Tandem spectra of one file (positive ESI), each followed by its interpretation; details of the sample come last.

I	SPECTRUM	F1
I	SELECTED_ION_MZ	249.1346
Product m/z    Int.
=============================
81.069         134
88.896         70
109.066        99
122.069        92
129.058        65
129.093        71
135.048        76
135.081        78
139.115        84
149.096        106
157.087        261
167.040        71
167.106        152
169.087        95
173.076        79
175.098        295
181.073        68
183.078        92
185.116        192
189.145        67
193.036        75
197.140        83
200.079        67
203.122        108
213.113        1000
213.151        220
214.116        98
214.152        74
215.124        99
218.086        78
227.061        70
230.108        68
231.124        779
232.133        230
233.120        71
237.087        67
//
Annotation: Neutral losses: H2O to 231.124, 2 H2O to 213.113. Tentatively the lipid MG 8:1;O2 (C11H20O6, [M+H]+). This scan alone may not settle the call. Retention 155 s.

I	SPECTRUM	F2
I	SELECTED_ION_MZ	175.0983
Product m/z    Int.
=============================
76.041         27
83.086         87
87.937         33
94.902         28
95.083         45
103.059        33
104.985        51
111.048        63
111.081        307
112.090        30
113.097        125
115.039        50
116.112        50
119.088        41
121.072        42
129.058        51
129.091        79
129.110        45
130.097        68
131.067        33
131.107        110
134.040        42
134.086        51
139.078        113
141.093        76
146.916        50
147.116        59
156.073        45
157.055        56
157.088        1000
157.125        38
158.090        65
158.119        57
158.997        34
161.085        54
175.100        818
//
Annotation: Neutral losses: H2O to 157.088, 2 H2O to 139.078, CO2 to 131.107, CH2O2 + H2O to 111.081. Peaks explained: 157.088 C8H13O3+, 113.097 C7H13O+, 111.081 C7H11O+. Likely formula C8H14O4 ([M+H]+, ion C8H15O4+). Retention 156 s.

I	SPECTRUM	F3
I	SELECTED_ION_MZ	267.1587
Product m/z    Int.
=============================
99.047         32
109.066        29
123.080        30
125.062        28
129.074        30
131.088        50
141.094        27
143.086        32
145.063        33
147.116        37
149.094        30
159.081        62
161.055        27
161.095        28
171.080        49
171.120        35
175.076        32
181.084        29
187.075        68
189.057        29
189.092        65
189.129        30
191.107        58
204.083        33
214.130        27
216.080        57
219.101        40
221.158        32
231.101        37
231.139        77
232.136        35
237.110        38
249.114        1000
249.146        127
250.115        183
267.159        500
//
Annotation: Fragments: 249.146 C13H22NaO3+, 131.088 C10H11+. The ion is C13H24NaO4+. Some main peaks are unassigned, so the spectrum may be mixed. Retention 156 s.

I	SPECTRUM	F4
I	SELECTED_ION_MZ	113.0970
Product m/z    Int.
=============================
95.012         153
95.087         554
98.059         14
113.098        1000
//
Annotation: Neutral losses: H2O to 95.087. Likely formula C7H12O ([M+H]+, ion C7H13O+). Retention 157 s.
Chance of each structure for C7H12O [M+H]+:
- 2-methylcyclohexanone, CC1CCCCC1=O, p=16%
- 5-Methyl-5-hexen-2-one, C=C(C)CCC(C)=O, p=6%
- 2-ethyl-4-methylideneoxolane, C=C1COC(CC)C1, p=3%
- other, p=75%

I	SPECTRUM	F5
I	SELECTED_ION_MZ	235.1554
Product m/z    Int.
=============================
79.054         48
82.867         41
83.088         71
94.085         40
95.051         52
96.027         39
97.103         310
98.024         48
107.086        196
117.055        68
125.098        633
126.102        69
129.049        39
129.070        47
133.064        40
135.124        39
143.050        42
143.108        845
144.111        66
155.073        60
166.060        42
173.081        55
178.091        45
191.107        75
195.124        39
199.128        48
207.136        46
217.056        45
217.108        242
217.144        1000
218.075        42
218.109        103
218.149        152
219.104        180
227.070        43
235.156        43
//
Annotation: Neutral losses: H2O to 217.144. Assigned ions: 217.144 C11H21O4+, 143.108 C8H15O2+, 125.098 C8H13O+, 97.103 C7H13+. Likely formula C11H22O5 ([M+H]+, ion C11H23O5+). Retention 158 s.

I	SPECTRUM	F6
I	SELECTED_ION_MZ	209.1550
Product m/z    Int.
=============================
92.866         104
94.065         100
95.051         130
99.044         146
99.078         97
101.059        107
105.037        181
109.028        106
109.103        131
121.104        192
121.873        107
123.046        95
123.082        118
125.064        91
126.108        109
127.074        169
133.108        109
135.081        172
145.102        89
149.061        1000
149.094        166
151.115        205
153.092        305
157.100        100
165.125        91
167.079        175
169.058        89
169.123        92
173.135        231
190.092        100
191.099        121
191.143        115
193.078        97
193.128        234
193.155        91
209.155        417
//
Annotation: Neutral losses: 2 H2O to 173.135, C4H8 to 153.092. Tentative composition C13H21O2+. Retention 161 s.

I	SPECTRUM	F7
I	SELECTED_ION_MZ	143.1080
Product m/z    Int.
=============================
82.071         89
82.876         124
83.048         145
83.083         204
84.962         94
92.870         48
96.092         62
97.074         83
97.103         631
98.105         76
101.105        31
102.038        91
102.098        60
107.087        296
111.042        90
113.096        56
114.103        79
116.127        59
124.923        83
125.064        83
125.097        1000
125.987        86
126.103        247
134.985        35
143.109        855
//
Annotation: Neutral losses: H2O to 125.097, 2 H2O to 107.087, CH2O2 to 97.103. Likely formula C8H14O2 ([M+H]+, ion C8H15O2+). Likely class: Lactones. This scan alone may not settle the call. Retention 162 s.
Chance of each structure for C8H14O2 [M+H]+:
- CCCC1CCCC(=O)O1, p=34%
- gamma-Octanolactone, CCCCC1CCC(=O)O1, p=11%
- other, p=55%

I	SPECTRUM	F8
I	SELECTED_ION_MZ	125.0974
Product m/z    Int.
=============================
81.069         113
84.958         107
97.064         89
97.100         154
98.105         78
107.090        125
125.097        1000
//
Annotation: The ion is C8H13O+. This scan alone may not settle the call. Retention 162 s.

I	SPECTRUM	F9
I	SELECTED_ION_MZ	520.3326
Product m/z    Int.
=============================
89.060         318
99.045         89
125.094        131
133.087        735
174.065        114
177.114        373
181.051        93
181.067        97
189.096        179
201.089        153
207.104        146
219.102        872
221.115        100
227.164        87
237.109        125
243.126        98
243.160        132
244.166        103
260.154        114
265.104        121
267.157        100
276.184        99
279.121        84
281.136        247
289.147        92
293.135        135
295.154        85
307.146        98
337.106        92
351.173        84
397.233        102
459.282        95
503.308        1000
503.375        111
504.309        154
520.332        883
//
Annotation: Neutral losses: NH3 to 503.308. Fragments: 503.308 C22H47O12+, 219.102 C13H15O3+, 207.104 C12H15O3+, 177.114 C8H17O4+, 133.087 C6H13O3+, 89.060 C4H9O2+. [M+NH4]+ of C22H46O12; a weak lead is undecaethylene glycol, OCCOCCOCCOCCOCCOCCOCCOCCOCCOCCOCCO or something close to it. Retention 163 s.
Chance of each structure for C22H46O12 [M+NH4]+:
- undecaethylene glycol, OCCOCCOCCOCCOCCOCCOCCOCCOCCOCCOCCO, p=43%
- other, p=57%

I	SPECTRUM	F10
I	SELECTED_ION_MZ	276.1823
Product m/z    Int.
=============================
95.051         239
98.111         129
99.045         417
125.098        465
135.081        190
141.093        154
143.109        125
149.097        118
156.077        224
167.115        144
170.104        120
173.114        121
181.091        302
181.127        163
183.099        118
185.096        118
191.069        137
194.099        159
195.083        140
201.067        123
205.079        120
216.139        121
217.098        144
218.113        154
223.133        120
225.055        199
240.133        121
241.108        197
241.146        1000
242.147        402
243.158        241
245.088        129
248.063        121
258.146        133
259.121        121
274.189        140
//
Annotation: Neutral losses: H2O + NH3 to 241.146. Tentative composition C13H26NO5+. This spectrum alone may not be enough to confirm it. Retention 164 s.

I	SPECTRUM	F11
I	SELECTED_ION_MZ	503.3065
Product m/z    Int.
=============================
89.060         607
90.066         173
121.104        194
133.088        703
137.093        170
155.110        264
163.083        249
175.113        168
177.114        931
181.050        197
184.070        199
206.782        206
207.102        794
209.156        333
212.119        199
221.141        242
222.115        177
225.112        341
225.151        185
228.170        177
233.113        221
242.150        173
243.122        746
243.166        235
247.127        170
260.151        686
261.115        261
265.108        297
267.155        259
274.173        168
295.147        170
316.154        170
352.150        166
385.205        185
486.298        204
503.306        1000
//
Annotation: Peaks explained: 207.102 C12H15O3+, 177.114 C8H17O4+. Likely undecaethylene glycol, OCCOCCOCCOCCOCCOCCOCCOCCOCCOCCOCCO (C22H46O12, [M+H]+). Retention 164 s.

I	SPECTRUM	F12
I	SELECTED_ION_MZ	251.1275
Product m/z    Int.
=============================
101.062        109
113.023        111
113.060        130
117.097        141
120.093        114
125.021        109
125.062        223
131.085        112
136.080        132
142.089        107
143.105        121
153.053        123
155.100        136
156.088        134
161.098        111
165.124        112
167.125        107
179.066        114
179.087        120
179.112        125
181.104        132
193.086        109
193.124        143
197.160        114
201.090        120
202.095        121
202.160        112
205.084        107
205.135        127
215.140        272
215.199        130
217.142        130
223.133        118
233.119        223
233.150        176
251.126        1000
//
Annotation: Neutral losses: H2O to 233.119, CO to 223.133, C2H6O to 205.084. Tentative composition C12H20NaO4+. This spectrum alone may not be enough to confirm it. Retention 165 s.

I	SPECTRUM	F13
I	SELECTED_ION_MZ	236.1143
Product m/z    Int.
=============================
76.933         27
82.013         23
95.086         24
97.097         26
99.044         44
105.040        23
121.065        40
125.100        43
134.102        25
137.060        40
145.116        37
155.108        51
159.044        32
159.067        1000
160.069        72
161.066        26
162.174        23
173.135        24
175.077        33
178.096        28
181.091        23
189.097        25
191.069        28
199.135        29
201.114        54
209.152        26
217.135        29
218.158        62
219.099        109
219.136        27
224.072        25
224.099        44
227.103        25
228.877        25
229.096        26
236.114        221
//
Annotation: Candidate ion formulas, none certain: C9H18NO6+ (38% of fragment height). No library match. Retention 167 s.

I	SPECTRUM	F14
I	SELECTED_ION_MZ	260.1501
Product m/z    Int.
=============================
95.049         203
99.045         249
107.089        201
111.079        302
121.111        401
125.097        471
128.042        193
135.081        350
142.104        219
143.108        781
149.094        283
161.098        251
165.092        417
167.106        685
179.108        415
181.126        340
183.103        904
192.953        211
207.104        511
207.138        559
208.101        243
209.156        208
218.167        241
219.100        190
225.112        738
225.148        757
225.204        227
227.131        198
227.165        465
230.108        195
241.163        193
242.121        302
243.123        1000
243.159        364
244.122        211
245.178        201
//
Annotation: Neutral losses: NH3 to 243.123, H2O + NH3 to 225.112. Tentative composition C12H22NO5+. Retention 167 s.

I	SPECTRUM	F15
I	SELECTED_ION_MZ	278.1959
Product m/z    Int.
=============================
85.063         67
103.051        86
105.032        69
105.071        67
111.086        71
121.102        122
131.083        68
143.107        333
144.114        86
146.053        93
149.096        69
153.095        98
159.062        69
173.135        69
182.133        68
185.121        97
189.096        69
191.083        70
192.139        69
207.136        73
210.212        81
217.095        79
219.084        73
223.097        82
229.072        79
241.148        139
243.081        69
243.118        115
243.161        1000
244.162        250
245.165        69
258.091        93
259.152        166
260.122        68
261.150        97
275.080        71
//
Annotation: Neutral losses: H2O + NH3 to 243.161. Small ions: 105.071 C8H9+. No formula scored well. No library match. Retention 168 s.

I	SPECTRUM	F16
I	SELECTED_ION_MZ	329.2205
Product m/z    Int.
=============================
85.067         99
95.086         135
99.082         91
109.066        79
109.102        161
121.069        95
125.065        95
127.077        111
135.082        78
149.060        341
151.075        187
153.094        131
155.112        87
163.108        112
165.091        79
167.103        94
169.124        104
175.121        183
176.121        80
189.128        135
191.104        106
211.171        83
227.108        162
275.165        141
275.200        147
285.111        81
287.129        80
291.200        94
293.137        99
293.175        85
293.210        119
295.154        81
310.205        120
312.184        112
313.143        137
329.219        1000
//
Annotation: Likely formula C15H28N4O4 ([M+H]+, ion C15H29N4O4+). Likely class: Carboxylic acids and derivatives. This scan alone may not settle the call. Retention 169 s.
Chance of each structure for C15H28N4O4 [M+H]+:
- CCCCCC(=O)CCC(=O)NC(CCCNC(=N)N)C(=O)O (in silico), p=10%
- CC(C)CCC(=O)CCC(=O)NC(CCCNC(=N)N)C(=O)O (in silico), p=3%
- other, p=87%

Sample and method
Organism: Homo sapiens
Instrument: maXis
Preparation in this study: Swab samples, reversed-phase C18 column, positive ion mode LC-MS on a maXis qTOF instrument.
Run details: material: skin swab, navel; method: C18 column, positive mode, maXis
Data set: Surferbiome Morocco
